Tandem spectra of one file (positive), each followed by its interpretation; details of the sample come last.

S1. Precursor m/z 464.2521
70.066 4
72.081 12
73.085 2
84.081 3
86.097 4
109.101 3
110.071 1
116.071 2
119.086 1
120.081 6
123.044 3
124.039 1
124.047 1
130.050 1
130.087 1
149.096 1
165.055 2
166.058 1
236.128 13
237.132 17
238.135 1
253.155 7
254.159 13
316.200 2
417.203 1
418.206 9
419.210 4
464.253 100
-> Ion formula probably C25H35N3NaO4+. This ion alone may not settle the call. It comes off at 150 s.

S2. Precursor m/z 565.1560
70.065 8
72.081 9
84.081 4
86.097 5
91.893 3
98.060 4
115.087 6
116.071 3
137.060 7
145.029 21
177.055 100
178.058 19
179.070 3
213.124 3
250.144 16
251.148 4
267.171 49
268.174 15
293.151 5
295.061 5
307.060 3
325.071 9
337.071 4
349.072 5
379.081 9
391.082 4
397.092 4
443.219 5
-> Fragment formulas: 177.055 C10H9O3+, 145.029 C9H5O2+. Likely formula C26H28O14 ([M+H]+, ion C26H29O14+). It comes off at 145 s.
Structure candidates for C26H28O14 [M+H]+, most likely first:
Schaftoside, O=c1cc(-c2ccc(O)cc2)oc2c(C3OCC(O)C(O)C3O)c(O)c(C3OC(CO)C(O)C(O)C3O)c(O)c12 0.28
Isoschaftoside, O=c1cc(-c2ccc(O)cc2)oc2c(C3OC(CO)C(O)C(O)C3O)c(O)c(C3OCC(O)C(O)C3O)c(O)c12 0.13
other 0.59

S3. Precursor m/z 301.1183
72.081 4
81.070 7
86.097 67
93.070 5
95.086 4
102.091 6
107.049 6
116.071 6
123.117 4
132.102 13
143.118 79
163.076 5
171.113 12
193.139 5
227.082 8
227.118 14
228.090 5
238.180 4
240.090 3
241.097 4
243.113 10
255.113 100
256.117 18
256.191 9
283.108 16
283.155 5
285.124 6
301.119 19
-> Main product ions: 283.108 C16H15N2O3+, 255.113 C15H15N2O2+. Likely formula C16H16N2O4 ([M+H]+, ion C16H17N2O4+). It comes off at 149 s.

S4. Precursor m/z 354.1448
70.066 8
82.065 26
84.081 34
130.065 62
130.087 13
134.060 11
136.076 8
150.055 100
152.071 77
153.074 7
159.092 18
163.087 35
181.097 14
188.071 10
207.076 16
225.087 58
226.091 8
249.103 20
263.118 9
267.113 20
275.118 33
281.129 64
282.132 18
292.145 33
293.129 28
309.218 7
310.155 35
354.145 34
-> Likely formula C19H19N3O4 ([M+H]+, ion C19H20N3O4+). It comes off at 141 s.
Structure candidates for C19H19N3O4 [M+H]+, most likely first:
Cc1ncc(CO)c(C2NC(C(=O)O)Cc3c2[nH]c2ccccc32)c1O 0.46
Cc1ncc(CO)c(C=NC(Cc2c[nH]c3ccccc23)C(=O)O)c1O 0.09
O=C(O)C1=CC(=CC=NC(Cc2c[nH]c3ccccc23)C(=O)O)CCN1 0.03
other 0.42

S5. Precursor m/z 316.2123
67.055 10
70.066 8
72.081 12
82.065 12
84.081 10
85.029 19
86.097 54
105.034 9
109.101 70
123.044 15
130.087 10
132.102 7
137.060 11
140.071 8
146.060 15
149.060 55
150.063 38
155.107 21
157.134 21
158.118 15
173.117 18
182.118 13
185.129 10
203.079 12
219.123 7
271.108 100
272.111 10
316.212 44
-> Assigned ions: 149.060 C9H9O2+, 109.101 C8H13+, 86.097 C5H12N+. Ion formula C16H30NO5+; adduct and structure open. Likely class: Fatty Acyls. It comes off at 147 s.

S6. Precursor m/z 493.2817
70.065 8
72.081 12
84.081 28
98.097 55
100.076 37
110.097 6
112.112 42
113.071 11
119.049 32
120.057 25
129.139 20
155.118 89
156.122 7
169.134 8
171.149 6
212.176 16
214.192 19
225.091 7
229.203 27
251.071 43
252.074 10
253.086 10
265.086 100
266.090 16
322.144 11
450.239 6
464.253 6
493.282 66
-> Main product ions: 265.086 C17H13O3+, 155.118 C8H15N2O+. [M+H]+ of C28H36N4O4; a weak lead is O=C1C2c3cc(ccc3OC2c2ccc(O)cc2)C2CC(O)=NCCCN1CCCCNCCCN2 or something close to it. It comes off at 143 s.
Structure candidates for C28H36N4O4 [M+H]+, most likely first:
O=C1C2c3cc(ccc3OC2c2ccc(O)cc2)C2CC(O)=NCCCN1CCCCNCCCN2 0.35
O=C1CC2NCCCNCCCCN(CCCN1)C(=O)C=Cc1ccc(O)c(c1)Oc1ccc2cc1 0.12
O=C1CC2NCCCNCCCCN(CCCN1)C(=O)C1c3c(cccc32)OC1c1ccc(O)cc1 0.11
O=C1CC2NCCCCNCCCN(CCCN1)C(=O)C1c3cc2ccc3OC1c1ccc(O)cc1 0.06
other 0.36

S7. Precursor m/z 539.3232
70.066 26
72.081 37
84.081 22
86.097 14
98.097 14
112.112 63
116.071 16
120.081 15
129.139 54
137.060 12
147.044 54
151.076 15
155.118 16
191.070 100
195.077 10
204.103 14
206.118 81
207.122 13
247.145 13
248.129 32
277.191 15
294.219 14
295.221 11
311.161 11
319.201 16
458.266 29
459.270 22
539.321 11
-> Fragment formulas: 206.118 C12H16NO2+, 191.070 C11H11O3+, 129.139 C7H17N2+, 112.112 C7H14N+. Likely formula C30H42N4O5 ([M+H]+, ion C30H43N4O5+). It comes off at 146 s.
Structure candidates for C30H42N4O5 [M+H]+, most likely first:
COc1ccc(C=CC(=O)N2CCCCNCCCNC(c3ccc(O)cc3)CC(=O)NCCC2)cc1OC (in silico) 0.11
other 0.89

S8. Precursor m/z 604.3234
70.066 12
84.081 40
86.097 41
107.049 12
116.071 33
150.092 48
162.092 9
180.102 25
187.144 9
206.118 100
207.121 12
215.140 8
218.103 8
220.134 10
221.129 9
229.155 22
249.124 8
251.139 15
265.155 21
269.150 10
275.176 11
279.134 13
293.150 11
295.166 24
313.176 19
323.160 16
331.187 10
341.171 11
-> Candidate ion formulas, none certain: C31H46N3O9+ (100% of fragment height). By mass alone: 150.092 C9H12NO+, 86.097 C5H12N+, 84.081 C5H10N+. Often a marker: 86.097 (leucine or isoleucine immonium), 84.081 (lysine or pipecolate immonium); isomers are possible. It comes off at 148 s.

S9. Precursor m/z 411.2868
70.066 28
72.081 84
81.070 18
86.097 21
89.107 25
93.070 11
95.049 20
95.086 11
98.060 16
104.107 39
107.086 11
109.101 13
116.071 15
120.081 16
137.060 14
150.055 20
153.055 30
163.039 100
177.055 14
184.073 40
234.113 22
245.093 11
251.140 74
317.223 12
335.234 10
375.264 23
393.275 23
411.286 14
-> Losses from the precursor: H2O to 393.275. By mass alone: 153.055 C8H9O3+, 104.107 C5H14NO+, 72.081 C4H10N+. Often a marker: 104.107 (choline); isomers are possible. It comes off at 148 s.

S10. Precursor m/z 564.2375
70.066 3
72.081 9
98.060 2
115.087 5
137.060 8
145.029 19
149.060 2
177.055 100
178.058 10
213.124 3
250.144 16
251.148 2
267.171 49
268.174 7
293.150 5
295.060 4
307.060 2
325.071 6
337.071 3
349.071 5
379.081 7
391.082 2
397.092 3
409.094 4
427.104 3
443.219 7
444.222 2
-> By mass alone: 137.060 C8H9O2+, 115.087 C5H11N2O+, 72.081 C4H10N+. It comes off at 144 s.

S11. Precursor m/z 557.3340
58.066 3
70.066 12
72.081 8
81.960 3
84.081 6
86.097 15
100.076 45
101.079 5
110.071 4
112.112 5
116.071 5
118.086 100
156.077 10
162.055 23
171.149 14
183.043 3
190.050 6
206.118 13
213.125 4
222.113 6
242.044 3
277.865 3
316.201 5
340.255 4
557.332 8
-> Ion formula probably C30H45N4O6+. This ion alone may not settle the call. It comes off at 148 s.

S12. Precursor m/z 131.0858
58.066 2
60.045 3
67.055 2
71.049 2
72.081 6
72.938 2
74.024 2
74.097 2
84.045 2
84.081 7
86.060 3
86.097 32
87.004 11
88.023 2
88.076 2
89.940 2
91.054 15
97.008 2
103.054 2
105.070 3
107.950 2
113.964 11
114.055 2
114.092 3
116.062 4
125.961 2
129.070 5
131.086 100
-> By mass alone: 129.070 C10H9+, 105.070 C8H9+, 91.054 C7H7+. Often a marker: 91.054 (benzyl or tropylium); isomers are possible. It comes off at 144 s.

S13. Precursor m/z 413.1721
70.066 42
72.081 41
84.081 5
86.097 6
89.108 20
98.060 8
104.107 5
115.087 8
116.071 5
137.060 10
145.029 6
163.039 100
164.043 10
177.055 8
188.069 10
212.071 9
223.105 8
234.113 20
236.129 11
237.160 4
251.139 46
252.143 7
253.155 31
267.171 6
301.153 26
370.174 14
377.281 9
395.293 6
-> Ion formula probably C22H25N2O6+. A better scan would help confirm this. It comes off at 151 s.
Structure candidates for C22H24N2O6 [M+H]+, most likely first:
Dicaffeoylputrescine, O=C(C=Cc1ccc(O)c(O)c1)NCCCCNC(=O)C=Cc1ccc(O)c(O)c1 0.40
other 0.60

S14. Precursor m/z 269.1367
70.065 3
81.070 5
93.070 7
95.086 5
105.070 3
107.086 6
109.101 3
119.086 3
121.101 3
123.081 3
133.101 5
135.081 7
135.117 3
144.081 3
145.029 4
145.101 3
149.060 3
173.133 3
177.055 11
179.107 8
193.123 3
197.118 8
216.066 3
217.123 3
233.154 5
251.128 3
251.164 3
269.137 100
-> By mass alone: 135.081 C9H11O+, 107.086 C8H11+, 93.070 C7H9+. It comes off at 146 s.

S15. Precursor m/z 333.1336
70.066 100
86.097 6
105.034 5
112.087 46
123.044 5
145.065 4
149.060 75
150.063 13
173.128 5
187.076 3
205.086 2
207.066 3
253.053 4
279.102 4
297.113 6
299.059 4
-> By mass alone: 112.087 C5H10N3+, 86.097 C5H12N+, 70.066 C4H8N+. Often a marker: 70.066 (proline immonium); isomers are possible. It comes off at 149 s.

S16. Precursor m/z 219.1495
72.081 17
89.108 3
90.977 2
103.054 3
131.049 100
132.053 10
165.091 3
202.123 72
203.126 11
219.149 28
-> Fragment formulas: 202.123 C13H16NO+, 131.049 C9H7O+, 72.081 C4H10N+. Tentatively Cinnamoyl putrescin, NCCCCNC(=O)C=Cc1ccccc1 (C13H18N2O, [M+H]+). Likely class: Cinnamic acids and derivatives. It comes off at 142 s.
Structure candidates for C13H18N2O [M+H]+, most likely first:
Cinnamoyl putrescin, NCCCCNC(=O)C=Cc1ccccc1 0.67
other 0.33

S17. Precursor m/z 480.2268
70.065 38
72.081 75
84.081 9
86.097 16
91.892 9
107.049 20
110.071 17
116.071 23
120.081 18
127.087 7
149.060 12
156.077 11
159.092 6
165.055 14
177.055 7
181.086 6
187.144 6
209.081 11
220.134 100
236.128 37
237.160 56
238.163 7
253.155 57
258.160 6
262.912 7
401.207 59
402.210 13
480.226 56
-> Likely formula C25H35N3O4 ([M+K]+, ion C25H35KN3O4+). Likely class: Phenols. This ion alone may not settle the call. It comes off at 150 s.

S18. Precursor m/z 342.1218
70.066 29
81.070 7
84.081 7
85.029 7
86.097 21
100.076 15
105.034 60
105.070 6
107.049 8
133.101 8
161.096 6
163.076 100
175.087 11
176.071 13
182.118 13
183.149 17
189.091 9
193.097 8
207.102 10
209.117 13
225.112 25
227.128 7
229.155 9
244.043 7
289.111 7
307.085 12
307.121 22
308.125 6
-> Candidate ion formulas, none certain: C15H21ClN3O4+ (91% of fragment height). Losses from the precursor: H2O + NH3 to 307.085. By mass alone: 100.076 C5H10NO+, 86.097 C5H12N+, 70.066 C4H8N+. Often a marker: 86.097 (leucine or isoleucine immonium), 70.066 (proline immonium); isomers are possible. It comes off at 149 s.

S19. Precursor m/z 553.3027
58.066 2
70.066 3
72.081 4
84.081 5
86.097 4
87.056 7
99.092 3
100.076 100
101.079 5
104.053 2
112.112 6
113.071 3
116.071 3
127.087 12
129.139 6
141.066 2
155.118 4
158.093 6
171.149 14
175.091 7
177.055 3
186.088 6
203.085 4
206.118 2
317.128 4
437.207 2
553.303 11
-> Candidate ion formulas, none certain: C30H41N4O6+ (84% of fragment height). By mass alone: 171.149 C9H19N2O+, 127.087 C6H11N2O+, 100.076 C5H10NO+. It comes off at 145 s.

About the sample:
Organism: Mus musculus
Mass spectrometer: Q Exactive
Study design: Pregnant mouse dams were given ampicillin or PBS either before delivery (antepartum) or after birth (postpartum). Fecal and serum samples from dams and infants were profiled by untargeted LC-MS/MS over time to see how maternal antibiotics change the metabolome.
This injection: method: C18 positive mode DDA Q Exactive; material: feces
Study: Maternal Infant Mouse Antibiotics
